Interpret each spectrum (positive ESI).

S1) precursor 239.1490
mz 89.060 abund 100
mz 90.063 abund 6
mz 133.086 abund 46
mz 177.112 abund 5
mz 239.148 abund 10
Likely pentaethylene glycol, OCCOCCOCCOCCOCCO (C10H22O6, [M+H]+). Retention time: 0.8 min.
Peak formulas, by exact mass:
- 89.060 C4H9O2+ (loss of C6H14O4)
- 239.148 precursor
Ranked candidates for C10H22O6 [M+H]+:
- pentaethylene glycol, OCCOCCOCCOCCOCCO: 0.90
- something else: 0.10

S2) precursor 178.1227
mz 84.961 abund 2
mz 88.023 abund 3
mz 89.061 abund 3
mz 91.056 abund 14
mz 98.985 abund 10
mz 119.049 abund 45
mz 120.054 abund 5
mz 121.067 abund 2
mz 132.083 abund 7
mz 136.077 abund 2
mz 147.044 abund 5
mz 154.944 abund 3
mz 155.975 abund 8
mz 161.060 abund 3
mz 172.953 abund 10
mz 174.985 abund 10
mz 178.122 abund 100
Ion formula C11H16NO+; adduct and structure open. Retention time: 0.8 min.

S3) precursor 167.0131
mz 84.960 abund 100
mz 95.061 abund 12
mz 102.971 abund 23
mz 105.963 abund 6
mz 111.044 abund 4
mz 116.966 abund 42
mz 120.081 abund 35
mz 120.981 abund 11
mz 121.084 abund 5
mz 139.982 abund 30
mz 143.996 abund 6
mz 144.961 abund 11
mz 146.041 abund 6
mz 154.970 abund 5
Likely inorganic or metal-containing ion. Retention time: 0.8 min.

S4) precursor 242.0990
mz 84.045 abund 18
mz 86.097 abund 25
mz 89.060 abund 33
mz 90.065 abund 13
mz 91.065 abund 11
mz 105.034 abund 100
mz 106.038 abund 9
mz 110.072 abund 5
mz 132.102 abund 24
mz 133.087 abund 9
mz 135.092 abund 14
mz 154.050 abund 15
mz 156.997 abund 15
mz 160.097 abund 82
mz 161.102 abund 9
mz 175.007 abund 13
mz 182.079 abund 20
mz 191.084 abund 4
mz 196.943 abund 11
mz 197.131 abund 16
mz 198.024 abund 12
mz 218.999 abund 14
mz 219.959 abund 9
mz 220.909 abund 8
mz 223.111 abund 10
Fragments with one fitting formula: 89.060 C4H9O2+, 86.097 C5H12N+, 84.045 C4H6NO+. Commonly read as 89.060 (polyethylene glycol unit), 86.097 (leucine or isoleucine immonium), 84.045 (glutamate or glutamine fragment), though other structures fit. Retention time: 0.8 min.

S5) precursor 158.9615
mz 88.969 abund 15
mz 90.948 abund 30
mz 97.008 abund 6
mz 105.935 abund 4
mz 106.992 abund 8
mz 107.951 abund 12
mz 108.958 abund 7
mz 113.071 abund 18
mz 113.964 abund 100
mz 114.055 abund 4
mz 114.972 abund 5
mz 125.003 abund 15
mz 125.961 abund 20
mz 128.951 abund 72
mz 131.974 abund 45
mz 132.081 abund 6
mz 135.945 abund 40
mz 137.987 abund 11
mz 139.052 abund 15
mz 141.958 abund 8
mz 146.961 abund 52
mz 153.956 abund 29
Likely inorganic or metal-containing ion. Retention time: 0.8 min.

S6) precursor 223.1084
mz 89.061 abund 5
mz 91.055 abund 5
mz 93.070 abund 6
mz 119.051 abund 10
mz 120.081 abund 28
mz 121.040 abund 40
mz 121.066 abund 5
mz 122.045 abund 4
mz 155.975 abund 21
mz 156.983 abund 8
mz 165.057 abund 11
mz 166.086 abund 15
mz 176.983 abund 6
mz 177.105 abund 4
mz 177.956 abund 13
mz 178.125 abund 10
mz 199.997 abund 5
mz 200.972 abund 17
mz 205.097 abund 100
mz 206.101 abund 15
C11H15N2O3+; most likely C11H14N2O3 as [M+H]+. No structure assigned. Retention time: 0.8 min.
Peak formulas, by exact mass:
- 91.055 C7H7+ (loss of C4H8N2O3)
- 93.070 C7H9+ (loss of C4H6N2O3)
- 120.081 C8H10N+ (loss of C3H5NO3)
- 121.040 C6H5N2O+ (loss of C5H10O2)
- 166.086 C9H12NO2+ (loss of C2H3NO)
- 205.097 C11H13N2O2+ (loss of H2O)

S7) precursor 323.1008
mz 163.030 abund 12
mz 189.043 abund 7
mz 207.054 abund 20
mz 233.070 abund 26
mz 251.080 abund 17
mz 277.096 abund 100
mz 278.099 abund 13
Likely metal adduct ion. Retention time: 0.8 min.

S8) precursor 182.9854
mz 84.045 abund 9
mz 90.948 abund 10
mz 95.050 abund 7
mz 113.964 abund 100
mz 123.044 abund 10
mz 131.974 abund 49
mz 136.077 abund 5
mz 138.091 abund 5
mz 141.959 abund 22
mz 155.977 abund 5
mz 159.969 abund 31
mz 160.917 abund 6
Likely inorganic or metal-containing ion. Retention time: 0.8 min.

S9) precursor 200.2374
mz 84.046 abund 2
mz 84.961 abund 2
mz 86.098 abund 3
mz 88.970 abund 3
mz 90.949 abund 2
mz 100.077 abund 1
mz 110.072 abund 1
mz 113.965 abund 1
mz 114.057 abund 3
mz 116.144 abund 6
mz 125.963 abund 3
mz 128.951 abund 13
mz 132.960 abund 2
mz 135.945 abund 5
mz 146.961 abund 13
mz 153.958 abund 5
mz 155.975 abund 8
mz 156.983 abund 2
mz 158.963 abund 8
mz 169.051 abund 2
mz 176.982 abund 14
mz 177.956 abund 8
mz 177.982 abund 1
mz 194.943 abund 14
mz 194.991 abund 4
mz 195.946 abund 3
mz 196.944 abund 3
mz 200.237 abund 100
Likely inorganic or metal-containing ion. Retention time: 0.8 min.

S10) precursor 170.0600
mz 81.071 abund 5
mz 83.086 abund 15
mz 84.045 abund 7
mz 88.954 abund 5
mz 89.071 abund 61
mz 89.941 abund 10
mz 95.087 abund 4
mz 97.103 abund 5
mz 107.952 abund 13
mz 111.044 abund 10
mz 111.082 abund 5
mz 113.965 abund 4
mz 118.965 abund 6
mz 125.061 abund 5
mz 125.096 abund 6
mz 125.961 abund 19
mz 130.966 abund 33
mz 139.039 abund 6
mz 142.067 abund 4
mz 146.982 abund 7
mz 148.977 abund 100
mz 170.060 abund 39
Ion formula probably C11H8NO+. This ion alone may not settle the call. Some main peaks are unassigned, so the spectrum may be mixed. Retention time: 0.8 min.

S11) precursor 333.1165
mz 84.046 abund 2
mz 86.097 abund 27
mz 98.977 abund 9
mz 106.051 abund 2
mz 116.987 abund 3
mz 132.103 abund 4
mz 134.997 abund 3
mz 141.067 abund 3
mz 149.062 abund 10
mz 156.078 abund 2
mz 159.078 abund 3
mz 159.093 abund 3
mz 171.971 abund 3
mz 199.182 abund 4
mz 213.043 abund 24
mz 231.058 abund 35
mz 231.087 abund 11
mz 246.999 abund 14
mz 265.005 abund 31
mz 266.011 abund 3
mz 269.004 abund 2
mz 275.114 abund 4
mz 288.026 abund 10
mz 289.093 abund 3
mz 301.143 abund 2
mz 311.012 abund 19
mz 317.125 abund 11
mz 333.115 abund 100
Fragments with one fitting formula: 132.103 C6H14NO2+, 86.097 C5H12N+. Commonly read as 86.097 (leucine or isoleucine immonium), though other structures fit. Retention time: 0.9 min.

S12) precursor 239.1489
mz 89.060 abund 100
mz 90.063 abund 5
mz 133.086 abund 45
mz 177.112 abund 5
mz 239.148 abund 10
Likely pentaethylene glycol, OCCOCCOCCOCCOCCO (C10H22O6, [M+H]+). Retention time: 0.9 min.
Peak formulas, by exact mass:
- 89.060 C4H9O2+ (loss of C6H14O4)
- 239.148 precursor
Ranked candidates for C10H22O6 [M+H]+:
- pentaethylene glycol, OCCOCCOCCOCCOCCO: 0.90
- something else: 0.10

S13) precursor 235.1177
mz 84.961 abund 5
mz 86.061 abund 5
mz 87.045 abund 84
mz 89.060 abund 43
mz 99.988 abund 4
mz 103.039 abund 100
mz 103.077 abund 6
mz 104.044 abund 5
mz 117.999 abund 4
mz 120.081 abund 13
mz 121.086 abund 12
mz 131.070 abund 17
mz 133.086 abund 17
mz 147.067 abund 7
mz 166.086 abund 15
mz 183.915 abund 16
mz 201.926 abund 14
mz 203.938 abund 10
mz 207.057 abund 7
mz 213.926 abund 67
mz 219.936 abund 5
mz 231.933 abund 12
Mass differences fit C6H10O4 to 89.060. Fragments with one fitting formula: 121.086 C5H13O3+, 120.081 C8H10N+, 103.039 C4H7O3+, 89.060 C4H9O2+, 87.045 C4H7O2+. Commonly read as 89.060 (polyethylene glycol unit), though other structures fit. Retention time: 0.9 min.

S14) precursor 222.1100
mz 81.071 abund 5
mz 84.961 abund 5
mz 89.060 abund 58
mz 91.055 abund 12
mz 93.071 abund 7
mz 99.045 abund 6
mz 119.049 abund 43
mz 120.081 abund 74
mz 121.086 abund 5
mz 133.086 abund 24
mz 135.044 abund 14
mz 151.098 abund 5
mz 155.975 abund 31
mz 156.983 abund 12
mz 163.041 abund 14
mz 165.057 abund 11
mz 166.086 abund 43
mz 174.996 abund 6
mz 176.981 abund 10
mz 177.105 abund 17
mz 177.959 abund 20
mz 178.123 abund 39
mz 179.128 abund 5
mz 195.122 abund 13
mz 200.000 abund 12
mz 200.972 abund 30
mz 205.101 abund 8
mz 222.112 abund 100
Fragments with one fitting formula: 89.060 C4H9O2+, 81.071 C6H9+. Commonly read as 89.060 (polyethylene glycol unit), though other structures fit. Retention time: 0.9 min.

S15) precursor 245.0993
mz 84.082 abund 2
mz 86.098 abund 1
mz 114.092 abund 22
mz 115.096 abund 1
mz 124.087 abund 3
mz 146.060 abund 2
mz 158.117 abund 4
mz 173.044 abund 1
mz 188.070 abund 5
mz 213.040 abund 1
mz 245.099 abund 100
Ion formula probably C9H18NaO6+. This ion alone may not settle the call. Retention time: 0.9 min.

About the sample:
Source: Homo sapiens
MS platform: Q Exactive
Preparation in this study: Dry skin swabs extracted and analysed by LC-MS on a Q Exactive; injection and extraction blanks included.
Sample: clinical group: pre rupture; material: skin swab, left hip (dry swab); time: 0 days since placement
Project: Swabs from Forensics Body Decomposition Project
Keywords: Corpse, Swab, Decomposition
